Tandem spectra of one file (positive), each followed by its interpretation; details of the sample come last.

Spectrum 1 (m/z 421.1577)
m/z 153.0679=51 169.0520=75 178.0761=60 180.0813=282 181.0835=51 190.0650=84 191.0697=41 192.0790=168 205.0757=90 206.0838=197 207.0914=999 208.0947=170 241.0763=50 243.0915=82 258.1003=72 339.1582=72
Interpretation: Likely Losartan Carboxaldehyde, CCCCc1nc(Cl)c(C=O)n1Cc1ccc(-c2ccccc2-c2nn[nH]n2)cc1 (C22H21ClN6O, [M+H]+). Class: Azoles. Retention 4.4 min.
Chance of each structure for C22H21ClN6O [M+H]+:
- Losartan Carboxaldehyde, CCCCc1nc(Cl)c(C=O)n1Cc1ccc(-c2ccccc2-c2nn[nH]n2)cc1 (0.74)
- something else (0.26)
Peak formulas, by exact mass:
- 243.0915: C17H11N2+
- 241.0763: C17H9N2+
- 207.0914: C14H11N2+
- 206.0838: C14H10N2+•
- 205.0757: C14H9N2+
- 190.0650: C14H8N+
- 180.0813: C13H10N+
- 169.0520: C8H10ClN2+

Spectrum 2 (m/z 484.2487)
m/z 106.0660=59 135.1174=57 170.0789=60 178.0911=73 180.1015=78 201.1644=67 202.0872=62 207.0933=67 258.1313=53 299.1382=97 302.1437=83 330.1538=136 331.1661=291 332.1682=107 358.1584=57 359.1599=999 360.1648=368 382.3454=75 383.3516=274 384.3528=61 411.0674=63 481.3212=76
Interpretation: Ion formula probably C26H34N3O6+. Retention 4.4 min.

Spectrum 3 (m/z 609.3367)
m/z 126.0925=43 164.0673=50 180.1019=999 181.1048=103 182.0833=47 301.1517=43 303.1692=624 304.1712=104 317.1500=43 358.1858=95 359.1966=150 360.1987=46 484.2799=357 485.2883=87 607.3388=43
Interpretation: Likely formula C33H44N4O7 ([M+H]+, ion C33H45N4O7+). Class: Tetrapyrroles and derivatives. Retention 4.4 min.
Chance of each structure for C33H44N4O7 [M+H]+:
- CCC1=C(C)C(Cc2[nH]c(Cc3[nH]c(CC4NC(=O)C(C)=C4CCO)c(C)c3CCC(=O)O)c(CCC(=O)O)c2C)NC1=O (0.30)
- CC=C1C(=O)NC(Cc2[nH]c(Cc3[nH]c(=CC4NC(=O)C(C)C4CC)c(=CO)c3CCC(=O)O)c(CCC(=O)O)c2C)C1C (0.04)
- CCC1C(=O)NC(Cc2[nH]c(Cc3[nH]c(C=C4NC(=O)C(C)C4CC)c(C)c3CCC(=O)O)c(CCC(=O)O)c2C)C1=CO (0.04)
- something else (0.62)
Peak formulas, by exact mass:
- 485.2883: C29H41O6+
- 484.2799: C27H38N3O5+
- 359.1966: C20H27N2O4+
- 358.1858: C17H28NO7+
- 317.1500: C17H21N2O4+
- 303.1692: C17H23N2O3+
- 180.1019: C10H14NO2+
- 164.0673: C4H10N3O4+

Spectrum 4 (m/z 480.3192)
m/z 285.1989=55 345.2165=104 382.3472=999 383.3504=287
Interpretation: Likely formula C27H45NO4S ([M+H]+, ion C27H46NO4S+). Retention 4.5 min.
Peak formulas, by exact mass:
- 382.3472: C27H44N+ (loss of H2O4S)

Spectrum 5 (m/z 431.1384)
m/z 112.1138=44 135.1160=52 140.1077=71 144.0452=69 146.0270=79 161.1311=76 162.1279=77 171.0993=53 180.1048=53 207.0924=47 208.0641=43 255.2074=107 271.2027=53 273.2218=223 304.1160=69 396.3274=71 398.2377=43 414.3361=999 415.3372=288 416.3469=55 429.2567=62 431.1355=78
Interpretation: Composition C20H25ClN2NaO5+; not identified further. Another ion of the same compound would help confirm this. Some main peaks are unassigned, so the spectrum may be mixed. Retention 4.5 min.

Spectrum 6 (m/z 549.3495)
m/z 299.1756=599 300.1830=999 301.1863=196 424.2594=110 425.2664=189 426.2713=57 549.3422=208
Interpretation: Likely formula C32H44N4O4 ([M+H]+, ion C32H45N4O4+). Class: Tetrapyrroles and derivatives. A better scan would help confirm this. Retention 4.6 min.
Peak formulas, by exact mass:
- 549.3422: C32H45N4O4+ (precursor)
- 425.2664: C25H35N3O3+•
- 424.2594: C25H34N3O3+
- 300.1830: C18H24N2O2+•
- 299.1756: C18H23N2O2+

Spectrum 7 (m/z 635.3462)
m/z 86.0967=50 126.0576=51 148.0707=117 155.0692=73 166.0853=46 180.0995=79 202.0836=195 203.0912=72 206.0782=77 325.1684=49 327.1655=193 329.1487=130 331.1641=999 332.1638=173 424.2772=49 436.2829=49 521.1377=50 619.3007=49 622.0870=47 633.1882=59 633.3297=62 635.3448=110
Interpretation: Ion formula probably C33H48N4NaO7+. Another ion of the same compound would help confirm this. Retention 4.6 min.
Peak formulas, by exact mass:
- 635.3448: C33H48N4NaO7+ (precursor)
- 424.2772: C20H39N3NaO5+
- 332.1638: C22H22NO2+
- 331.1641: C18H23N2O4+
- 329.1487: C18H21N2O4+
- 327.1655: C14H23N4O5+
- 325.1684: C23H21N2+
- 206.0782: C9H13NNaO3+
- 203.0912: C9H15O5+
- 202.0836: C10H13NNaO2+
- 180.0995: C8H15NNaO2+
- 166.0853: C9H12NO2+
- 155.0692: C8H11O3+
- 148.0707: C4H10N3O3+
- 86.0967: C5H12N+

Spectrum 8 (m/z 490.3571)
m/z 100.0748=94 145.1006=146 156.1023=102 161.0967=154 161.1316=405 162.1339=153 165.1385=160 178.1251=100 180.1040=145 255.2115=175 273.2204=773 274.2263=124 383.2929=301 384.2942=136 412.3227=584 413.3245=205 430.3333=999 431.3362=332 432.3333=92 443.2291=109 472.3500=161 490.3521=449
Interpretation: Composition C29H48NO5+; not identified further. A better scan would help confirm this. Retention 4.6 min.

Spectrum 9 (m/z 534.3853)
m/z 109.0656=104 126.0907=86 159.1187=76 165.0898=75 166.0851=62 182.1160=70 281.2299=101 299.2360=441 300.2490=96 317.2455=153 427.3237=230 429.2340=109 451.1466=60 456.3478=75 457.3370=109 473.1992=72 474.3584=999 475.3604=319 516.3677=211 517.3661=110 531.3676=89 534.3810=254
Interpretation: Ion formula probably C31H52NO6+. A better scan would help confirm this. Retention 4.7 min.
Peak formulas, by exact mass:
- 534.3810: C31H52NO6+ (precursor)
- 516.3677: C31H50NO5+ (loss of H2O)
- 474.3584: C29H48NO4+ (loss of C2H4O2)
- 456.3478: C29H46NO3+ (loss of C2H6O3)
- 299.2360: C21H31O+
- 166.0851: C9H12NO2+
- 165.0898: C10H13O2+
- 126.0907: C7H12NO+
- 109.0656: C7H9O+

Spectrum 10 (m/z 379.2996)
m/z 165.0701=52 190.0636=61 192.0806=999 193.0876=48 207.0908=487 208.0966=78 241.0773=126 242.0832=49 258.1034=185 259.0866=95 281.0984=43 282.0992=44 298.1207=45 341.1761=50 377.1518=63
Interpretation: Ion formula probably C22H39N2O3+. A better scan would help confirm this. Retention 4.7 min.

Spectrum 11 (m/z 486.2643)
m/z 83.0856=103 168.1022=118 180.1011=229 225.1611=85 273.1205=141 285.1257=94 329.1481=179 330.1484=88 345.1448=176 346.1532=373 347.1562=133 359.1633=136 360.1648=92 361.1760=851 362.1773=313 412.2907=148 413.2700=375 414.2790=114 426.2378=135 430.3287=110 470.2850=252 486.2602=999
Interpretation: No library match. No formula scored well. Losses from the precursor: C2H4O2 to 426.2378. Small ions: 168.1022 C9H14NO2+, 83.0856 C6H11+. Retention 4.8 min.

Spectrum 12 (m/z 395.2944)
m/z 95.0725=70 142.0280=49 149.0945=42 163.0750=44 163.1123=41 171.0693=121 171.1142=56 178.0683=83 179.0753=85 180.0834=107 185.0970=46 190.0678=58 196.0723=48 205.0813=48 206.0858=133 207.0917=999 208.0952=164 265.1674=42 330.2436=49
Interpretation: Ion formula probably C22H39N2O4+. A better scan would help confirm this. Retention 4.8 min.

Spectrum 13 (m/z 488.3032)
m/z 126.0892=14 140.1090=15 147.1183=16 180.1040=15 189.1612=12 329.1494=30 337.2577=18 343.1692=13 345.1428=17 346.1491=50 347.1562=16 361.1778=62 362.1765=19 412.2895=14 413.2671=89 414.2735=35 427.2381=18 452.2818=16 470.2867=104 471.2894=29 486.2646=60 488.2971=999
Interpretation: [M+Na]+ of C26H43NO6; a weak lead is glycocholic acid, CC(CCC(=O)NCC(=O)O)C1CCC2C3C(O)CC4CC(O)CCC4(C)C3CC(O)C12C or something close to it. Retention 4.8 min.

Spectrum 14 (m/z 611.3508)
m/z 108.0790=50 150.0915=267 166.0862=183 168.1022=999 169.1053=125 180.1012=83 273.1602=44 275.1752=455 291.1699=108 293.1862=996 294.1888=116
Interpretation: Ion formula probably C33H47N4O7+. Class: Tetrapyrroles and derivatives. Retention 4.8 min.
Peak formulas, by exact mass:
- 293.1862: C16H25N2O3+
- 291.1699: C16H23N2O3+
- 275.1752: C16H23N2O2+
- 273.1602: C16H21N2O2+
- 180.1012: C10H14NO2+
- 168.1022: C9H14NO2+
- 166.0862: C9H12NO2+
- 150.0915: C9H12NO+

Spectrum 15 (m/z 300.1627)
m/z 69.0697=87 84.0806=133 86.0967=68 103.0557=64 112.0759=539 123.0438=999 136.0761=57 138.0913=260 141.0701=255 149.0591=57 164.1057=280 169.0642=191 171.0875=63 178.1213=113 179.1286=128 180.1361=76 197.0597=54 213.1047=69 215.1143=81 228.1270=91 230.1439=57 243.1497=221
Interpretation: [M+H]+ of C18H21NO3; best candidate, uncertain: O=C(C=CC=CC=Cc1ccc(O)c(O)c1)N1CCCCC1. Retention 4.8 min.
Chance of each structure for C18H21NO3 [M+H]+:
- O=C(C=CC=CC=Cc1ccc(O)c(O)c1)N1CCCCC1 (0.59)
- something else (0.41)
Peak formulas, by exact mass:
- 197.0597: C13H9O2+
- 169.0642: C12H9O+
- 149.0591: C9H9O2+
- 141.0701: C11H9+
- 138.0913: C8H12NO+
- 136.0761: C8H10NO+
- 123.0438: C7H7O2+
- 112.0759: C6H10NO+
- 86.0967: C5H12N+
- 84.0806: C5H10N+
- 69.0697: C5H9+

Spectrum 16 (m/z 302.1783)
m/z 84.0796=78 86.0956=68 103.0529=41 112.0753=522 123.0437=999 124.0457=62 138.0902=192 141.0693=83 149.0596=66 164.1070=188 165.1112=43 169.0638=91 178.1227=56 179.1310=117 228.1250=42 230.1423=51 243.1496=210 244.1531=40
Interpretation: Likely formula C18H23NO3 ([M+H]+, ion C18H24NO3+). Retention 4.8 min.
Chance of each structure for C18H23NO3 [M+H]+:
- O=C(C=CC=CCCc1ccc(O)c(O)c1)N1CCCCC1 (in silico) (0.17)
- something else (0.83)
Peak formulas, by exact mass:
- 179.1310: C11H17NO+•
- 178.1227: C11H16NO+
- 169.0638: C12H9O+
- 164.1070: C10H14NO+
- 149.0596: C9H9O2+
- 141.0693: C11H9+
- 138.0902: C8H12NO+
- 123.0437: C7H7O2+
- 112.0753: C6H10NO+
- 86.0956: C5H12N+

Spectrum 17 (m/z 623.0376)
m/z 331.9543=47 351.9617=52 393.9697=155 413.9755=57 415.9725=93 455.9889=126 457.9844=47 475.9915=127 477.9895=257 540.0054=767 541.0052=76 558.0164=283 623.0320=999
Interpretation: Reads as inorganic or metal-containing ion. A better scan would help confirm this. Retention 4.8 min.

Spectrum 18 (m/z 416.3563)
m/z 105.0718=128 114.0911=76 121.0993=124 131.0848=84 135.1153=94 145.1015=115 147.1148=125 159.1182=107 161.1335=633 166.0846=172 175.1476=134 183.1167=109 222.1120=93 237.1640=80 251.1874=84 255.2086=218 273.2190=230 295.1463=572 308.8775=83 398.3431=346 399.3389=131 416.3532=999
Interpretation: Composition C27H46NO2+; not identified further. Retention 5.0 min.

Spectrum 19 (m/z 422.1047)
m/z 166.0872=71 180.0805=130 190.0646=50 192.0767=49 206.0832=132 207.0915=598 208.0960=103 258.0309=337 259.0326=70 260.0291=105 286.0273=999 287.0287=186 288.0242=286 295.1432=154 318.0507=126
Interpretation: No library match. Tentative formulas, best first: C18H20N3O7S+ (86% of fragment height). Retention 5.1 min.

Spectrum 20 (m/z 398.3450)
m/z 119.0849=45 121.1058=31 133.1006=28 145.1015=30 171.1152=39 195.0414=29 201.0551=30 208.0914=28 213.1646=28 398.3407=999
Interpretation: Composition C27H44NO+; not identified further. Retention 5.1 min.

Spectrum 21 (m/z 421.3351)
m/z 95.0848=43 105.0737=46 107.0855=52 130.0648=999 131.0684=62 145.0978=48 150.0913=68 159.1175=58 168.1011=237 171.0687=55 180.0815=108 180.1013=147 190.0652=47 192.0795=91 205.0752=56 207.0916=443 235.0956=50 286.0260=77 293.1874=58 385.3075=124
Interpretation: Composition C26H45O4+; not identified further. A better scan would help confirm this. Some main peaks are unassigned, so the spectrum may be mixed. Retention 5.1 min.

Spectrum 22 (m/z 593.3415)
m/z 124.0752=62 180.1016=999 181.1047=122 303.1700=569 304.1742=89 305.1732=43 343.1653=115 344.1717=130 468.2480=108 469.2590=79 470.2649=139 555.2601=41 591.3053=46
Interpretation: [M+H]+ of C33H44N4O6; best candidate, uncertain: Urobilinogen, CCC1=C(C)C(Cc2[nH]c(Cc3[nH]c(CC4NC(=O)C(C)=C4CC)c(C)c3CCC(=O)O)c(CCC(=O)O)c2C)NC1=O. Class: Tetrapyrroles and derivatives. Retention 5.3 min.
Chance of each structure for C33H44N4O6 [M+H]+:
- Urobilinogen, CCC1=C(C)C(Cc2[nH]c(Cc3[nH]c(CC4NC(=O)C(C)=C4CC)c(C)c3CCC(=O)O)c(CCC(=O)O)c2C)NC1=O (0.64)
- CCC1=C(C)C(Cc2[nH]c(Cc3[nH]c(CC4NC(=O)C(CC)=C4C)c(C)c3CCC(=O)O)c(CCC(=O)O)c2C)NC1=O (0.06)
- something else (0.30)
Peak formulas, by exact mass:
- 470.2649: C26H36N3O5+
- 469.2590: C28H37O6+
- 468.2480: C26H34N3O5+
- 344.1717: C19H24N2O4+•
- 343.1653: C19H23N2O4+
- 303.1700: C17H23N2O3+
- 180.1016: C10H14NO2+
- 124.0752: C7H10NO+

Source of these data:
Species: Homo sapiens
Acquired on: maXis
Preparation in this study: Fecal extracts analysed by C18 reversed-phase UHPLC coupled to a high-resolution Q-Exactive mass spectrometer.
Clinical group: Crohn's disease
Material: feces
Title: IBD Severity Part 2 Human Samples
MassIVE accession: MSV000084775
